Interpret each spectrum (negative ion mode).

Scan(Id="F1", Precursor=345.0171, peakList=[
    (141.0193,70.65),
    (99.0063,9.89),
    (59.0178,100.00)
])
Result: Likely salt cluster ion: C8H13O9Na4-. Retention 313 s.

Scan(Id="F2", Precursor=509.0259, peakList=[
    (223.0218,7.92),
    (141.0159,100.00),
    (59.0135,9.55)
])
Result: Likely salt cluster ion: C12H19O13Na6-. Retention 315 s.

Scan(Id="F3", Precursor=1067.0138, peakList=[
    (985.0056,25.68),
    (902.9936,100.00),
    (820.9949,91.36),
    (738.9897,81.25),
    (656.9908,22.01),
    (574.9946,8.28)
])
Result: Likely salt cluster ion: C24H39O28Na11K-. Retention 315 s.

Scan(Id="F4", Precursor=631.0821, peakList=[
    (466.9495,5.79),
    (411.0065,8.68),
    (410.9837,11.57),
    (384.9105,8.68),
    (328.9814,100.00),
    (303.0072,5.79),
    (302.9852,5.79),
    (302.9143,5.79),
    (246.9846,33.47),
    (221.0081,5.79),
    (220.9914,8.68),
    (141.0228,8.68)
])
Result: Likely inorganic or metal-containing ion. Retention 317 s.

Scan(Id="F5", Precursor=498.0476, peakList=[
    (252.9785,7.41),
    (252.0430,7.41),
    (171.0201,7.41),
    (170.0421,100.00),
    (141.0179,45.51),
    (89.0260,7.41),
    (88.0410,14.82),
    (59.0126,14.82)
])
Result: Low-mass fragments fit 88.0410 C3H6NO2-, 59.0126 C2H3O2-. No formula scored well. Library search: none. Retention 323 s.

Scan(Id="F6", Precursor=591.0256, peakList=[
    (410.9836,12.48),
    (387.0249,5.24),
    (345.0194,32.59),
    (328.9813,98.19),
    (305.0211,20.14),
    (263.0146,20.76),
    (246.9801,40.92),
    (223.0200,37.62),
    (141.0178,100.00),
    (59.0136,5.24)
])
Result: Low-mass fragments fit 59.0136 C2H3O2-. Tentative formulas, best first: C17H20O21P- 0.19. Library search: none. Retention 324 s.

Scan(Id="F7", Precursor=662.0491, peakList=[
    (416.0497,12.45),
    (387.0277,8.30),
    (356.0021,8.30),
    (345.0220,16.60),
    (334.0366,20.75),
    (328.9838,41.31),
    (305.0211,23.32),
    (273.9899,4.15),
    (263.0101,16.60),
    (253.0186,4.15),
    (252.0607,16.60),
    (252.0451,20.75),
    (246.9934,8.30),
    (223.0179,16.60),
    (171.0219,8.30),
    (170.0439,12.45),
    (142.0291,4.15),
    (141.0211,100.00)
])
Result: No formula scored well. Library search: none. Retention 324 s.

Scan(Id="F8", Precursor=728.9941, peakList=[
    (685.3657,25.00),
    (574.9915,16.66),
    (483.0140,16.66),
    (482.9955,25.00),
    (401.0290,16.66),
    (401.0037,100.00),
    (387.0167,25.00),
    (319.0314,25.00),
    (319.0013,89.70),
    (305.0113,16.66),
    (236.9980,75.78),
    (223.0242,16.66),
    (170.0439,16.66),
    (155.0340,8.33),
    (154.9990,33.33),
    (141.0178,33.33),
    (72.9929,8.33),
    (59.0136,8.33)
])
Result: Low-mass fragments fit 72.9929 C2HO3-, 59.0136 C2H3O2-. No formula scored well. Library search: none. Retention 324 s.

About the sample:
Organism: Homo sapiens
MS platform: ABI Sciex 6600 TripleTOF
Study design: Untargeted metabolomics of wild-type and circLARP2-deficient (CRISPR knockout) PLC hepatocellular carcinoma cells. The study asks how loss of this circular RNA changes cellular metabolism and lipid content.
Genotype: wild type
Material: Cultured cells
Strain: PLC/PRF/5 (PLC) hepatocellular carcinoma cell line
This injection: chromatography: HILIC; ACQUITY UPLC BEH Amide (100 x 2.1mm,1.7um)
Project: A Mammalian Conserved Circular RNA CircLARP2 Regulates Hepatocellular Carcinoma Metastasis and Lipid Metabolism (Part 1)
